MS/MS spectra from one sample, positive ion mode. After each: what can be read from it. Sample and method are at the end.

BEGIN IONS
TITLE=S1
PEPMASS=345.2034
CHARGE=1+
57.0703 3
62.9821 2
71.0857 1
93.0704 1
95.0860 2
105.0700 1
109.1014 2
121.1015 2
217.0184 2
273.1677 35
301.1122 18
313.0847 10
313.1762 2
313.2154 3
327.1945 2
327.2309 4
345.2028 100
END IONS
Best ion formula, uncertain: C19H30NaO4+. Another ion of the same compound would help confirm this. Retention time: 1220 s.

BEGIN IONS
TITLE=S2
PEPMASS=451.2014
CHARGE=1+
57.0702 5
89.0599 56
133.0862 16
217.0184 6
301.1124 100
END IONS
Ranked ion formulas (unconfirmed): C20H37O7P2+ (96% of fragment height); C21H31N4O5S+ (100% of fragment height). If right, neutral C20H36O7P2, [M+H]+. If C20H37O7P2+: fragment formulas: 301.1124 C14H23O3P2+, 217.0184 C8H11O3P2+, 133.0862 C6H13O3+, 89.0599 C4H9O2+, 57.0702 C4H9+. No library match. Retention time: 1219 s.

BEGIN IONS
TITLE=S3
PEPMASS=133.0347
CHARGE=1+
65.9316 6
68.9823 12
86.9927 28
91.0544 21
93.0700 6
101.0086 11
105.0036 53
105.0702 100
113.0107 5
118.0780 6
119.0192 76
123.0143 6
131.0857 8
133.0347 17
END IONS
Likely magnesium adduct ion: MgC3H9O4+. Retention time: 1220 s.

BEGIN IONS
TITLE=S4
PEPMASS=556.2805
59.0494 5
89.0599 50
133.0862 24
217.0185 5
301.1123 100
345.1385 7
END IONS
Fragments with one fitting formula: 133.0862 C6H13O3+, 89.0599 C4H9O2+. No confident formula. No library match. Retention time: 1217 s.

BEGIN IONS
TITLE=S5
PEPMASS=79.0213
61.0109 22 C2H5S+
62.0187 5
63.9979 65
79.0213 100 C2H7OS+ (precursor)
END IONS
Dimethyl sulfoxide, C[S+](C)[O-]; C2H6OS, [M+H]+. No standard was run. Retention time: 1219 s.
Structure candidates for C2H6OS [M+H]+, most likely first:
  Dimethyl sulfoxide, C[S+](C)[O-] (0.90)
  none of these (0.10)

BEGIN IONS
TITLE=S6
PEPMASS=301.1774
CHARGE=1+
57.0702 8 C4H9+
83.0858 3 C6H11+
95.0857 4 C7H11+
97.1012 2 C7H13+
109.1016 5 C8H13+
133.1015 5 C10H13+
145.1015 2 C11H13+
159.1173 3 C12H15+
161.1327 3 C12H17+
163.0760 3 C10H11O2+
173.1329 5 C13H17+
205.1226 34 C13H17O2+
217.1224 2 C14H17O2+
219.1382 14 C14H19O2+
227.1433 3 C16H19O+
231.1383 15 C15H19O2+
245.1536 6 C16H21O2+
255.1745 2
255.2116 7
259.1695 4 C17H23O2+
283.2067 2
301.1770 100 C17H26NaO3+ (precursor)
END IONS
Ion C17H26NaO3+, likely [M+Na]+ of C17H26O3; structure open. This scan alone may not settle the call. Retention time: 1222 s.
Structure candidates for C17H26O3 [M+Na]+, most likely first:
  Paradol, CCCCCCCC(=O)CCc1ccc(O)c(OC)c1 (0.22)
  none of these (0.78)

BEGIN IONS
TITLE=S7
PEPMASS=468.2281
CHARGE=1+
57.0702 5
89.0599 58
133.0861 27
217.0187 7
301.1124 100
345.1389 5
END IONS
Fragments with one fitting formula: 133.0861 C6H13O3+, 89.0599 C4H9O2+. No confident formula. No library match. Retention time: 1219 s.

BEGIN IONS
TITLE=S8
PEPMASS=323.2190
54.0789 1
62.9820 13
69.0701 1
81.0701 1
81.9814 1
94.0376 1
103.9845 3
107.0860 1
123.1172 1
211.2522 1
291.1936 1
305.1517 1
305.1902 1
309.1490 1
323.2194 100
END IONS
Best ion formula, uncertain: C17H32NaO4+. The call may need more than this one scan. Retention time: 1221 s.

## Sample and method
Instrument: Q Exactive HF
Material: river surface water
Method: LC-HRMS Q Exactive HF, positive mode
Setting: river, Luxembourg monitoring
Extract: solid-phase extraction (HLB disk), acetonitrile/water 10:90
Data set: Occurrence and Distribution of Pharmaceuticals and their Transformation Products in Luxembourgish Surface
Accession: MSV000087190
